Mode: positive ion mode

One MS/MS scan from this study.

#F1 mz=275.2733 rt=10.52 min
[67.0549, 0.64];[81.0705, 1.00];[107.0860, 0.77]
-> Ion formula probably C20H35+. Confidence 0.75.
Peaks: 107.0860 C8H11+; 81.0705 C6H9+; 67.0549 C5H7+
